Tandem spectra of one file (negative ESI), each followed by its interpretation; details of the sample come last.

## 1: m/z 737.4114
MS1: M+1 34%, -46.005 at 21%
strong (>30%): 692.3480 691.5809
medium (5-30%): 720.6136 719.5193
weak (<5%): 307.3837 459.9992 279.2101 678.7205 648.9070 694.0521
Tentative composition C39H61O13-. Another ion of the same compound would help confirm this. Elutes at 5772 s. Energy setting: 35.

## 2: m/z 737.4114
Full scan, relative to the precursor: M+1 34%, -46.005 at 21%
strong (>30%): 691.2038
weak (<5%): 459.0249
Tentative composition C39H61O13-. Another ion of the same compound would help confirm this. Much of the strong signal is not assigned to this ion. Elutes at 5771 s. Energy setting: 35.

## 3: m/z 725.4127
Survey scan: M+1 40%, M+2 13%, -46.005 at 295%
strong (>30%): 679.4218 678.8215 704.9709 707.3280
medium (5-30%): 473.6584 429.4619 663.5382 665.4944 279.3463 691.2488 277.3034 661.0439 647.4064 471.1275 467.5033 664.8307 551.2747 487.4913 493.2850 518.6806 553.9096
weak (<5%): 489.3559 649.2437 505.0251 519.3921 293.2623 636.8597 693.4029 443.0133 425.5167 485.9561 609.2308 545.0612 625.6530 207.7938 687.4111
Tentative composition C38H61O13-. This scan alone may not settle the call. Much of the strong signal is not assigned to this ion. Elutes at 5784 s. Energy setting: 35.

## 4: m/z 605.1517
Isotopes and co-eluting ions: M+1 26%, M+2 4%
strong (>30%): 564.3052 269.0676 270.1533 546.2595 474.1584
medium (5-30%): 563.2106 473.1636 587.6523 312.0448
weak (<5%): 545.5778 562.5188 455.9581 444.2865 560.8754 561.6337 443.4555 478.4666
Tentative composition C28H29O15-. Much of the strong signal is not assigned to this ion. Elutes at 5781 s. Energy setting: 35.

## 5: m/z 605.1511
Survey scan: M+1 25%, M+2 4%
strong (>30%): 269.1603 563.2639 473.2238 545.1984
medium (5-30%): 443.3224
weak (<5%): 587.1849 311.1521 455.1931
Ion formula C28H29O15-; adduct and structure open. This scan alone may not settle the call. Much of the strong signal is not assigned to this ion. Elutes at 5774 s. Energy setting: 35.

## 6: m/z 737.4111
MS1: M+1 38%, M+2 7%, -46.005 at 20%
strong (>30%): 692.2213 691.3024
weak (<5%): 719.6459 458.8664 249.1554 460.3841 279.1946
Tentative composition C39H61O13-. Another ion of the same compound would help confirm this. Much of the strong signal is not assigned to this ion. Elutes at 5765 s. Energy setting: 35.

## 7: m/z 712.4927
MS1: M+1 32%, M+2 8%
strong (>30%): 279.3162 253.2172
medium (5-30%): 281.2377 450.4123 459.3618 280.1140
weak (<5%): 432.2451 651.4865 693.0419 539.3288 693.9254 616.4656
Tentative composition C39H71NO8P-. Much of the strong signal is not assigned to this ion. Elutes at 5778 s. Energy setting: 35.

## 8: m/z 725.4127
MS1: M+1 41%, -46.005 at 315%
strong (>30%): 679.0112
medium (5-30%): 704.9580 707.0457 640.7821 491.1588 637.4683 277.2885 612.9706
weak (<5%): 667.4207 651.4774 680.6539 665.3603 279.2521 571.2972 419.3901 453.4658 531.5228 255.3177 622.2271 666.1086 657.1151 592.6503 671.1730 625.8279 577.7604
Tentative composition C38H61O13-. This scan alone may not settle the call. Much of the strong signal is not assigned to this ion. Elutes at 5782 s. Energy setting: 35.

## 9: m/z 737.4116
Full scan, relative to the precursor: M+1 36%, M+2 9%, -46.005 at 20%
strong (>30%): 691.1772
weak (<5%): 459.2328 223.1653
Tentative composition C39H61O13-. Another ion of the same compound would help confirm this. Much of the strong signal is not assigned to this ion. Elutes at 5768 s. Energy setting: 35.

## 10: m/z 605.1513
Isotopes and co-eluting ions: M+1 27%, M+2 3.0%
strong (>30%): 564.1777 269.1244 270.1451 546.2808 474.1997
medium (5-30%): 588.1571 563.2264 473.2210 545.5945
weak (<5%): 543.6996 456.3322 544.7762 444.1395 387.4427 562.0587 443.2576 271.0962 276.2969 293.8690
Ion formula C28H29O15-; adduct and structure open. This scan alone may not settle the call. Much of the strong signal is not assigned to this ion. Elutes at 5784 s. Energy setting: 35.

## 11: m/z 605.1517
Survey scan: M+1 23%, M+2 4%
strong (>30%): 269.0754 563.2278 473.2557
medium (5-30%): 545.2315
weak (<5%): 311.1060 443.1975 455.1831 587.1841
Ion formula C28H29O15-; adduct and structure open. This scan alone may not settle the call. Much of the strong signal is not assigned to this ion. Elutes at 5777 s. Energy setting: 35.

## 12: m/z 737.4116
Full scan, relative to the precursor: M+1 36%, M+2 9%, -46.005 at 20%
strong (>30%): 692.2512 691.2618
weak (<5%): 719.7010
Tentative composition C39H61O13-. Another ion of the same compound would help confirm this. Much of the strong signal is not assigned to this ion. Elutes at 5768 s. Energy setting: 35.

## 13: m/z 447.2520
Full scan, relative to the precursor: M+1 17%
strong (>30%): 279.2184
Tentative composition C22H40O7P-. This scan alone may not settle the call. Elutes at 5774 s. Energy setting: 35.

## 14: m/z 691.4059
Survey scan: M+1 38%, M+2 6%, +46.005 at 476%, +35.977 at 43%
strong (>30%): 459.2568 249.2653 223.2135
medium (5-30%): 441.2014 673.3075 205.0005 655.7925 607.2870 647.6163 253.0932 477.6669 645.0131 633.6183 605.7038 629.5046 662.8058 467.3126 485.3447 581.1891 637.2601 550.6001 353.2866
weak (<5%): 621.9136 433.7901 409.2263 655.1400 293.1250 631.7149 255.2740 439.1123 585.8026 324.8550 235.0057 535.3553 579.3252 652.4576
Tentative composition C38H59O11-. This scan alone may not settle the call. Much of the strong signal is not assigned to this ion. Elutes at 5772 s. Energy setting: 35.

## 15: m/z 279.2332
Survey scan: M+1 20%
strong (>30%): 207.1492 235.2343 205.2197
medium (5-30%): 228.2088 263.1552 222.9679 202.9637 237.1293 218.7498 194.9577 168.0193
Tentative composition C18H31O2-. Much of the strong signal is not assigned to this ion. Elutes at 5766 s. Energy setting: 35.

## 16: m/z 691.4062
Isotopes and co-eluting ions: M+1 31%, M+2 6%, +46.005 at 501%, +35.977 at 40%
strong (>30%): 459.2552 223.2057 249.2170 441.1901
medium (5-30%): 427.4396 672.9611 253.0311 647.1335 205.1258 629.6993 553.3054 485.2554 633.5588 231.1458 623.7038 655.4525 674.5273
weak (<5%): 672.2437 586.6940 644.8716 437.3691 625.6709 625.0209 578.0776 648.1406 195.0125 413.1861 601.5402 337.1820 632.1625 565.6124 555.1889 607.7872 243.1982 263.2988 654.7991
Tentative composition C38H59O11-. This scan alone may not settle the call. Much of the strong signal is not assigned to this ion. Elutes at 5769 s. Energy setting: 35.

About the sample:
Listed for the study as a whole: Petroselinum crispum, blank sample
MS platform: LTQ-FT (Thermo Fisher Scientific)
Sample: treatment: greenhouse grown, 34S labeled; tissue: shoot; cultivar: Paramount; organism: Petroselinum crispum
Title: LC-MS analysis of parsley
